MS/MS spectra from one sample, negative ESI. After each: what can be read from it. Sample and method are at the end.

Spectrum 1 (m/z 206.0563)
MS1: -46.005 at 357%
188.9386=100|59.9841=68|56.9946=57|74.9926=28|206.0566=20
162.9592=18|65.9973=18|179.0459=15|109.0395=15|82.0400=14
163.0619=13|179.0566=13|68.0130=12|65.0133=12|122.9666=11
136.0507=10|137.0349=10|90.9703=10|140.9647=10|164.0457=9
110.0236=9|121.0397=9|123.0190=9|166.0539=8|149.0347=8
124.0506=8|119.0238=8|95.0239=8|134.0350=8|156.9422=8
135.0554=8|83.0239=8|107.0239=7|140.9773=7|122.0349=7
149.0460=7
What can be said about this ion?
By mass alone: 124.0506 C5H6N3O-, 123.0190 C5H3N2O2-, 122.0349 C5H4N3O-, 110.0236 C5H4NO2-, 109.0395 C5H5N2O-, 95.0239 C4H3N2O-, 83.0239 C3H3N2O-, 82.0400 C3H4N3-, 68.0130 C3H2NO-. Formula: undetermined. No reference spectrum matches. It comes off at 24.3 min. Energy setting: 35.

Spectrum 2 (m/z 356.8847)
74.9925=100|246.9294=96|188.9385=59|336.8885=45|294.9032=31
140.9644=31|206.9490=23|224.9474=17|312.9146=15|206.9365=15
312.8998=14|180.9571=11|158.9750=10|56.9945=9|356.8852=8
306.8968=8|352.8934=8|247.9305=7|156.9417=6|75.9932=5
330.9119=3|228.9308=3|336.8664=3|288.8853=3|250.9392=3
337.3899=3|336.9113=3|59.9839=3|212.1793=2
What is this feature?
Reads as inorganic or metal-containing ion. It comes off at 24.4 min. Energy setting: 35.

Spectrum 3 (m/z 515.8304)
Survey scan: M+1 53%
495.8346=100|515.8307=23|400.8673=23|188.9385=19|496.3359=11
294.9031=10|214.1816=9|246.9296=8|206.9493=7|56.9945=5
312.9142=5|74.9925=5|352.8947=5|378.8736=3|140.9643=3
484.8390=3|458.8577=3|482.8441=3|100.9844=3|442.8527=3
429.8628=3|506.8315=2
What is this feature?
Reads as inorganic or metal-containing ion. It comes off at 25.0 min. Energy setting: 35.

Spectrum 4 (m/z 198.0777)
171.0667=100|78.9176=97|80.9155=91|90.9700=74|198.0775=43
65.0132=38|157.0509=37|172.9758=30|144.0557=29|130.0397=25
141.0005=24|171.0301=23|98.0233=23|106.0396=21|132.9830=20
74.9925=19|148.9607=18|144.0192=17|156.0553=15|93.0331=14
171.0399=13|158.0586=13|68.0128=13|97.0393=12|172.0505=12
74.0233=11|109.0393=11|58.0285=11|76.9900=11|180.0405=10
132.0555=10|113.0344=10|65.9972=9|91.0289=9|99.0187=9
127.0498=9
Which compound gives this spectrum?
By mass alone: 156.0553 C9H6N3-, 130.0397 C7H4N3-, 106.0396 C5H4N3-, 98.0233 C4H4NO2-, 91.0289 C5H3N2-. Formula: undetermined. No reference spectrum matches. The spectrum may be mixed. It comes off at 24.2 min. Energy setting: 35.

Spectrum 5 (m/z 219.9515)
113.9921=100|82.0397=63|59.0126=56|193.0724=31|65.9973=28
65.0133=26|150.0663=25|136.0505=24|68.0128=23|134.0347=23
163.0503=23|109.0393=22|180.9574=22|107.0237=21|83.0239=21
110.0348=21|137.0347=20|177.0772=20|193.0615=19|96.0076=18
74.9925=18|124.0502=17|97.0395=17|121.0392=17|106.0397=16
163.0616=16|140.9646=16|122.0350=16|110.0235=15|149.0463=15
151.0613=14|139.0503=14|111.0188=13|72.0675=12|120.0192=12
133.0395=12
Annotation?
Formula: undetermined. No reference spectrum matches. It comes off at 24.5 min. Energy setting: 35.

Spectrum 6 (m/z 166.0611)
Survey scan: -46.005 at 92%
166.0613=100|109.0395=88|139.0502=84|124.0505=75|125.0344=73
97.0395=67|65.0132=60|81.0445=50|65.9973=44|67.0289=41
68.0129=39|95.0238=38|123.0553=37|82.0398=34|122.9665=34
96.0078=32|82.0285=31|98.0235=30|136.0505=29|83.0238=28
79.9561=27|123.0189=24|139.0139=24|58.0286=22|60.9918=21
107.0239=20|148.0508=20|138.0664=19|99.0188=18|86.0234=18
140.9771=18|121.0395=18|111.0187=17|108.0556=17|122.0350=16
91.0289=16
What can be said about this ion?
Neutral losses: HCN to 139.0502, CH2O to 136.0505, C2H2O to 124.0505, HNCO to 123.0553. By mass alone: 139.0502 C6H7N2O2-, 125.0344 C5H5N2O2-, 124.0505 C5H6N3O-, 123.0553 C6H7N2O-, 123.0189 C5H3N2O2-, 122.0350 C5H4N3O-, 111.0187 C4H3N2O2-, 109.0395 C5H5N2O-, 108.0556 C5H6N3-, 99.0188 C3H3N2O2-, 98.0235 C4H4NO2-, 97.0395 C4H5N2O-, 96.0078 C4H2NO2-, 95.0238 C4H3N2O-, 91.0289 C5H3N2-, 86.0234 C3H4NO2-, 83.0238 C3H3N2O-, 82.0398 C3H4N3-, 82.0285 C4H4NO-, 81.0445 C4H5N2-. Formula: undetermined. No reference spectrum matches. It comes off at 24.5 min. Energy setting: 35.

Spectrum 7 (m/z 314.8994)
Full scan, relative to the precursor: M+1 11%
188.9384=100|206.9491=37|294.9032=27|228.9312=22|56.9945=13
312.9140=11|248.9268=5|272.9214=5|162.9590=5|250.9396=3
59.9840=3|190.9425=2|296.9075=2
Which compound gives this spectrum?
Reads as inorganic or metal-containing ion. It comes off at 24.8 min. Energy setting: 35.

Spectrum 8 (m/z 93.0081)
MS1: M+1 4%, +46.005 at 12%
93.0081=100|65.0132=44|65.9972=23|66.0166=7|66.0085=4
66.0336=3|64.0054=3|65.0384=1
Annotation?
Neutral losses: HCN to 65.9972, CO to 65.0132. Formula: undetermined. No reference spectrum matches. It comes off at 24.1 min. Energy setting: 35.

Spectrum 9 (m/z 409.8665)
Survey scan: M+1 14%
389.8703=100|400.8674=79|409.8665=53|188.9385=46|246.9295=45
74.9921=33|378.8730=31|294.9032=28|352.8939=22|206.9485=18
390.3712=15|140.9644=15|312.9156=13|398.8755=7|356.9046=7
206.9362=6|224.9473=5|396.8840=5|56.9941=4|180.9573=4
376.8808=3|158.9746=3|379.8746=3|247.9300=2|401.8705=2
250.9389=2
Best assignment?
Reads as inorganic or metal-containing ion. It comes off at 25.0 min. Energy setting: 35.

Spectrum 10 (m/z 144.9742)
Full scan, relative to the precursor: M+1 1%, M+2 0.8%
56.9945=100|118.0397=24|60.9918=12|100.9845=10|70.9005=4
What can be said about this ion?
Neutral losses: CO2 to 100.9845. Formula: undetermined. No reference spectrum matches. It comes off at 24.8 min. Energy setting: 35.

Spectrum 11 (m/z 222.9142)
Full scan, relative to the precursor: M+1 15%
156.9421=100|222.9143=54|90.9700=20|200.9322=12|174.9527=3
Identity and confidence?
Reads as inorganic or metal-containing ion. It comes off at 24.9 min. Energy setting: 35.

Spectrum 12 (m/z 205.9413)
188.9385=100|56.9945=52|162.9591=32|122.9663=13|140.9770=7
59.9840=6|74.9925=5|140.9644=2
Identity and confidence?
Reads as inorganic or metal-containing ion. The spectrum may be mixed. It comes off at 25.0 min. Energy setting: 35.

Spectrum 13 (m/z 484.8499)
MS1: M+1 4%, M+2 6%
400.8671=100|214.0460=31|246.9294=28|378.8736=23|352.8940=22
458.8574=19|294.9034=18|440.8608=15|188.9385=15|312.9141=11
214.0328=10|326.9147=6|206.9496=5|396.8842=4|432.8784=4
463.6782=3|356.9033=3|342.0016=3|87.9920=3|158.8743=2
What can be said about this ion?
Reads as inorganic or metal-containing ion. It comes off at 24.9 min. Energy setting: 35.

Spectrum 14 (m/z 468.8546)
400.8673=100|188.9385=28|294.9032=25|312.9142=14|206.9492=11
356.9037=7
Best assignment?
Reads as inorganic or metal-containing ion. It comes off at 24.9 min. Energy setting: 35.

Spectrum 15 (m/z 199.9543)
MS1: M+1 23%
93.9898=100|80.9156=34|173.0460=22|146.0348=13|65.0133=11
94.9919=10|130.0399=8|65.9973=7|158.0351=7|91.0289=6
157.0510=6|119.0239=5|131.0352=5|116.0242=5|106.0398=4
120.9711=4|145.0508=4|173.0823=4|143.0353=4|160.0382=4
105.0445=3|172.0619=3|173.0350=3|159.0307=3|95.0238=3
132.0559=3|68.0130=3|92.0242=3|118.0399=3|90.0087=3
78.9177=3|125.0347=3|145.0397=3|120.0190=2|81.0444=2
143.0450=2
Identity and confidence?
Formula: undetermined. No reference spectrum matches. It comes off at 24.6 min. Energy setting: 35.

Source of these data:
Instrument: Q Exactive
Method: HILIC negative mode DDA
Latitude and longitude as deposited: 48.15 N, 123.01 W
Treatment: 13C7,15N-labelled homarine
Dose: 90 nM
Material: marine particulate matter on filter
Setting: Puget Sound seawater, 8 m depth, summer
Time: 48 hours
Data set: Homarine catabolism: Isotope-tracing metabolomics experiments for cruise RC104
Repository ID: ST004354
